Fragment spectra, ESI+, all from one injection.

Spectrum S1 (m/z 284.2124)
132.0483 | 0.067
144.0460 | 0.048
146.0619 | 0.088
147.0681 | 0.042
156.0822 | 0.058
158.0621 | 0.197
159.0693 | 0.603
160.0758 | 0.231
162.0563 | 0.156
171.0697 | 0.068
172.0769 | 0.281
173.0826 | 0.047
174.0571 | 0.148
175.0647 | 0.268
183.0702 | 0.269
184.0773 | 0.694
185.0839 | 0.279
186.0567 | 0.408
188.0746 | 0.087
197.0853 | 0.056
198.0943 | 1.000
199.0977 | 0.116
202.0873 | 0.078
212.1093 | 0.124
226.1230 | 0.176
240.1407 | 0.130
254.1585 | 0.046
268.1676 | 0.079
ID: Reads as calcium adduct ion (CaC14H32N2O+). Confidence 0.91. Eluted at 270 s.

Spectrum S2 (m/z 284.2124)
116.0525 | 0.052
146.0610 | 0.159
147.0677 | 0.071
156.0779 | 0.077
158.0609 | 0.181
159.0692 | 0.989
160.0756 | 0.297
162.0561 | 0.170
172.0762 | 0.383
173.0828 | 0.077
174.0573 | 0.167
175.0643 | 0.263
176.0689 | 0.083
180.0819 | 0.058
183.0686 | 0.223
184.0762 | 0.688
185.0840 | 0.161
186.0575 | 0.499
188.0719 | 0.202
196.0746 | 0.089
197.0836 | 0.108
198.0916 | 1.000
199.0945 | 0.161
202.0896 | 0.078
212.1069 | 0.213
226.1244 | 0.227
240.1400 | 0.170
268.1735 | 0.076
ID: Reads as calcium adduct ion (CaC14H32N2O+). Confidence 0.91. Eluted at 272 s.

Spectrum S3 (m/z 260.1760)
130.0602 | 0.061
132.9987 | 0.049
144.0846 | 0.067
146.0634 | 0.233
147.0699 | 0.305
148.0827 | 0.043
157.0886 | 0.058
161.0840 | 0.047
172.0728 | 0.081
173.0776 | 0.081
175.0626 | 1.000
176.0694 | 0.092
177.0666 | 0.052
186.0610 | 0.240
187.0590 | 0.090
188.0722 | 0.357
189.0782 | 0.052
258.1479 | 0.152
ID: Reads as calcium adduct ion (CaC11H28N2O2+). Confidence 0.64. Eluted at 276 s.

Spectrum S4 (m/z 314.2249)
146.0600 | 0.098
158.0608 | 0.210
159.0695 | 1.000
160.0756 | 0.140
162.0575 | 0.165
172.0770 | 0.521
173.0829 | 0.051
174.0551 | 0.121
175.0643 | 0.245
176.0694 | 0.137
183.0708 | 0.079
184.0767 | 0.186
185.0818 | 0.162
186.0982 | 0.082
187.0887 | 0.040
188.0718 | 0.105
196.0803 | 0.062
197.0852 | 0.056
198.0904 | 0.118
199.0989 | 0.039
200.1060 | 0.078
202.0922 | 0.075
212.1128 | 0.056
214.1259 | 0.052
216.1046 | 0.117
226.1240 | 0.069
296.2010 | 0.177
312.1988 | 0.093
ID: Reads as calcium adduct ion (CaC17H33NNa+). Confidence 0.66. Eluted at 280 s.

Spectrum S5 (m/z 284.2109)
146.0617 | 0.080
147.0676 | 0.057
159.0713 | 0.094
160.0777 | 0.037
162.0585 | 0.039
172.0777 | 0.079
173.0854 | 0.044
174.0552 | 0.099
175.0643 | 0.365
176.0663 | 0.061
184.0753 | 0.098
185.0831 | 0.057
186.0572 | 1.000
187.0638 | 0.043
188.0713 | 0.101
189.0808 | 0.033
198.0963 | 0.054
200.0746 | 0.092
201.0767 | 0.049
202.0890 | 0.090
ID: Reads as calcium adduct ion (CaC14H32N2O+). A better scan would help confirm this. Confidence 0.89. Eluted at 281 s.

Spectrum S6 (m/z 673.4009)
75.0384 | 0.079
169.0516 | 0.054
171.1464 | 0.061
179.1424 | 0.061
182.9933 | 0.061
201.0774 | 0.047 C9H13O5+
210.0508 | 0.065
211.1336 | 0.068 C12H19O3+
212.1386 | 0.068
264.0543 | 0.054
286.1770 | 0.245
292.9557 | 0.049
295.1198 | 0.063 C15H19O6+
297.0940 | 0.054
302.1581 | 0.056
315.1077 | 0.507
316.1064 | 0.231
333.1226 | 0.103
381.2613 | 1.000
383.2667 | 0.070
484.3735 | 0.065
503.2463 | 0.292
504.2462 | 0.147
505.3284 | 0.075
527.3085 | 0.093
528.3373 | 0.065
642.3128 | 0.047
670.4305 | 0.049
ID: Ion formula probably C36H58NaO10+. Another ion of the same compound would help confirm this. Confidence 0.60. Eluted at 282 s.

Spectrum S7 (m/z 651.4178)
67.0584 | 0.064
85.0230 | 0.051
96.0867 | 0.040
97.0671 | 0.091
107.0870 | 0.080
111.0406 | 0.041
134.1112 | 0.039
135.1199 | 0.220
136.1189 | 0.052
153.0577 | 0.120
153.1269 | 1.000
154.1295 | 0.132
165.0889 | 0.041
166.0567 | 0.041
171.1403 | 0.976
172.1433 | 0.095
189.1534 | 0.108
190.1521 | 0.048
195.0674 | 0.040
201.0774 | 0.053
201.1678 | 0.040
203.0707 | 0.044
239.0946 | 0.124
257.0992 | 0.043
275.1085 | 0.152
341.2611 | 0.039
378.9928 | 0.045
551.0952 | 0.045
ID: Ion formula probably C36H59O10+. A better scan would help confirm this. Much of the strong signal is not assigned to this ion. Eluted at 283 s.

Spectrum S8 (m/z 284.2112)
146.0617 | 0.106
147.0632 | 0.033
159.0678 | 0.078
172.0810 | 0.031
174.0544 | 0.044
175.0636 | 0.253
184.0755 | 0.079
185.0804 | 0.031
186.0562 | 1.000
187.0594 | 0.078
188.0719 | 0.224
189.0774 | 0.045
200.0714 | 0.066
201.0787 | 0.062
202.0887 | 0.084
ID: Reads as calcium adduct ion (CaC14H32N2O+). A better scan would help confirm this. Confidence 0.84. Eluted at 285 s.

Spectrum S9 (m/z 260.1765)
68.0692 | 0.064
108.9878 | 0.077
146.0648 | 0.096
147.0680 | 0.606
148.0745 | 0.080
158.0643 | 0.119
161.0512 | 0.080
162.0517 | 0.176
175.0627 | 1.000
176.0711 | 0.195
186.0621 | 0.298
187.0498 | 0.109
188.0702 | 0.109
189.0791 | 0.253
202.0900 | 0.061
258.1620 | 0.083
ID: Reads as calcium adduct ion (CaC11H28N2O2+). Confidence 0.57. Eluted at 287 s.

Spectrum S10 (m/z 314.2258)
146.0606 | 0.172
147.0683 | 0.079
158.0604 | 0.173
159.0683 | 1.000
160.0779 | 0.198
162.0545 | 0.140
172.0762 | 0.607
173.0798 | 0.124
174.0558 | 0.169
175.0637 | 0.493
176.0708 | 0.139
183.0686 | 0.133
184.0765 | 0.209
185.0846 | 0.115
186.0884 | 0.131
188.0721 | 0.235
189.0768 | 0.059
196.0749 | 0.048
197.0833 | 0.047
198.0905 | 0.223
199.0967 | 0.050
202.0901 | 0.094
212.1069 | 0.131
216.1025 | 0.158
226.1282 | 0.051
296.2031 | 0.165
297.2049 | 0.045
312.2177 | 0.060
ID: Reads as calcium adduct ion (CaC17H33NNa+). Confidence 0.66. Eluted at 291 s.

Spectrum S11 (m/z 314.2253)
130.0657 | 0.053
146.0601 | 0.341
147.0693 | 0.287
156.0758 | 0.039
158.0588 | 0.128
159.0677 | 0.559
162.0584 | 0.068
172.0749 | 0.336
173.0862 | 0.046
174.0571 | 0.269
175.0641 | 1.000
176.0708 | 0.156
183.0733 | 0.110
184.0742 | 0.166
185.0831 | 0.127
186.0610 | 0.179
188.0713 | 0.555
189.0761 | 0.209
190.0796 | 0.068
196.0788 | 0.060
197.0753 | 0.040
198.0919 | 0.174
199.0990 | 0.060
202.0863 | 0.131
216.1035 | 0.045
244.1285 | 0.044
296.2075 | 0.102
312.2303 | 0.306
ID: Reads as magnesium adduct ion (MgC16H31N2ONa+). Confidence 0.61. Eluted at 299 s.

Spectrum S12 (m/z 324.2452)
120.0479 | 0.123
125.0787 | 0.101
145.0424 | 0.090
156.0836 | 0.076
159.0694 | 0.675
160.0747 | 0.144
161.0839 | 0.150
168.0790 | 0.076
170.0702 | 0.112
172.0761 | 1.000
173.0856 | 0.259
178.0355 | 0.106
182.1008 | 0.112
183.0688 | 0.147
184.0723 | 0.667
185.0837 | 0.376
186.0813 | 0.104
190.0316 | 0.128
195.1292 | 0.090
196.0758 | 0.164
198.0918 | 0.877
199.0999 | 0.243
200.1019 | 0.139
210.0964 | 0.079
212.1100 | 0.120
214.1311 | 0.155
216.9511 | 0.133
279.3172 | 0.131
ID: Reads as calcium adduct ion (CaC17H36N2O+). Confidence 0.70. Eluted at 308 s.

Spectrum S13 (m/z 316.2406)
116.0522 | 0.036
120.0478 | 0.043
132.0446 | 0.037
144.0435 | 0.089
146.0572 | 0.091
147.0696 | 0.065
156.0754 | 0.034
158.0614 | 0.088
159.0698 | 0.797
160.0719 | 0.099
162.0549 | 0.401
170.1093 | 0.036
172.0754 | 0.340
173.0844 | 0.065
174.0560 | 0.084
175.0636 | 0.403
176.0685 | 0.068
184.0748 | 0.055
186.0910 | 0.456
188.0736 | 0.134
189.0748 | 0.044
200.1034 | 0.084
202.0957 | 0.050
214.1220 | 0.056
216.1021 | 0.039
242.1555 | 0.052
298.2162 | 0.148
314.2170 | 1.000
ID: Reads as magnesium adduct ion (MgC16H33N2ONa+). Confidence 0.55. Eluted at 311 s.

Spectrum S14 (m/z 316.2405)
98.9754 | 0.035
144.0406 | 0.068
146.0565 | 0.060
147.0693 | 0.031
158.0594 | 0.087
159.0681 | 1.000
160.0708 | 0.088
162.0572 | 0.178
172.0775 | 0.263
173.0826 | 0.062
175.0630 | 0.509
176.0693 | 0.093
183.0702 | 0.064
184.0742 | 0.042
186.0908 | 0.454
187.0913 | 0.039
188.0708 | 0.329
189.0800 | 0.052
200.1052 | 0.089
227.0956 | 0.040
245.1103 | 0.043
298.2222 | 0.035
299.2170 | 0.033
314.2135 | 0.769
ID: Reads as magnesium adduct ion (MgC16H33N2ONa+). Confidence 0.55. Eluted at 313 s.

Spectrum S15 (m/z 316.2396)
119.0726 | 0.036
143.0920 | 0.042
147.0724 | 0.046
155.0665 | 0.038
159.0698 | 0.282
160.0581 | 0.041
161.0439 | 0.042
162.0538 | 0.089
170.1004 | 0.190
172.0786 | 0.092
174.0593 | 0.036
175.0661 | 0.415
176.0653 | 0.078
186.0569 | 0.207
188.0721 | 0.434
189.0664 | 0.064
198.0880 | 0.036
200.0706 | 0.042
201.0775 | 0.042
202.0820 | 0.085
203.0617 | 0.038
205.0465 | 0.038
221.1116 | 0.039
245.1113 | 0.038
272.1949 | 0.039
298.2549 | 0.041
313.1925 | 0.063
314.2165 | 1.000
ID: Reads as calcium adduct ion (CaC15H36N2O2+). A better scan would help confirm this. Confidence 0.63. Eluted at 320 s.

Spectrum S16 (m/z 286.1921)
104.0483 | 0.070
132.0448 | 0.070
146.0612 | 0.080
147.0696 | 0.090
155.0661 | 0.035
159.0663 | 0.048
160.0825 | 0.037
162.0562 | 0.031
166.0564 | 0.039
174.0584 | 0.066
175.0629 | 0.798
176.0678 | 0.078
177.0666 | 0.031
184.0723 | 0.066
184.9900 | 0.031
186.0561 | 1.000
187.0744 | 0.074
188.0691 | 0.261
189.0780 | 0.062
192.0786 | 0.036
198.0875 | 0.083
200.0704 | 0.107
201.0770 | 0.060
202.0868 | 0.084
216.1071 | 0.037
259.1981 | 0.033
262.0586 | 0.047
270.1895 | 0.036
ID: Reads as calcium adduct ion (CaC15H29NNa+). Confidence 0.79. Eluted at 326 s.

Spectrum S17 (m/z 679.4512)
85.0292 | 0.182 C4H5O2+
95.0871 | 0.052 C7H11+
111.0492 | 0.077
121.1017 | 0.054 C9H13+
129.0655 | 0.058 C5H9N2O2+
135.1188 | 0.148
139.1470 | 0.048 C10H19+
147.0722 | 0.073
153.0600 | 0.051
153.1288 | 0.855 C10H17O+
154.1322 | 0.060
157.0487 | 0.050 C7H9O4+
163.1487 | 0.503 C12H19+
171.0623 | 0.145
171.1382 | 1.000 C10H19O2+
172.1479 | 0.054
181.1589 | 0.999 C12H21O+
182.1619 | 0.072
189.1436 | 0.057
193.0958 | 0.054 C10H13N2O2+
199.1696 | 0.822 C12H23O2+
200.1737 | 0.141
201.0726 | 0.077
217.1818 | 0.049
239.0905 | 0.199
258.1038 | 0.057
275.1132 | 0.160
293.1184 | 0.156 C19H17O3+
ID: Ion formula probably C44H59N2O4+. Another ion of the same compound would help confirm this. Confidence 0.58. Eluted at 326 s.

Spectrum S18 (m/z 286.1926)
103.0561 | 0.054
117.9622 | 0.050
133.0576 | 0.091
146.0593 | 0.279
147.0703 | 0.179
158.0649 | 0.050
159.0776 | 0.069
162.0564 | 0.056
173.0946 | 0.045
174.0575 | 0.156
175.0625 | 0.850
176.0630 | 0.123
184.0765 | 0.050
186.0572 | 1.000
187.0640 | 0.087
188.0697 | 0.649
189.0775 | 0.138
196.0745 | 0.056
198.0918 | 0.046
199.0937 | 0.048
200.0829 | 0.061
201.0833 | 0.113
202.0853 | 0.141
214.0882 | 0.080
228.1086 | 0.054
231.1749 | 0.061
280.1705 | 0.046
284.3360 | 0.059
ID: Reads as calcium adduct ion (CaC17H28N+). Confidence 0.81. Eluted at 328 s.

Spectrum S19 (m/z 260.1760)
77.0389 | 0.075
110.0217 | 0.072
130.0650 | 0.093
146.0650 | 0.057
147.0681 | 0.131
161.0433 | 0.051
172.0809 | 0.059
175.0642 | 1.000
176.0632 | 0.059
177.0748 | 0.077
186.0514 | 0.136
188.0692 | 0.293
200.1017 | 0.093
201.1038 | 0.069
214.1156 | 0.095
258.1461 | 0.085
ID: Reads as calcium adduct ion (CaC11H28N2O2+). Confidence 0.64. Eluted at 333 s.

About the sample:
Source: Pseudomonas aeruginosa
Acquired on: microTOF LC
Preparation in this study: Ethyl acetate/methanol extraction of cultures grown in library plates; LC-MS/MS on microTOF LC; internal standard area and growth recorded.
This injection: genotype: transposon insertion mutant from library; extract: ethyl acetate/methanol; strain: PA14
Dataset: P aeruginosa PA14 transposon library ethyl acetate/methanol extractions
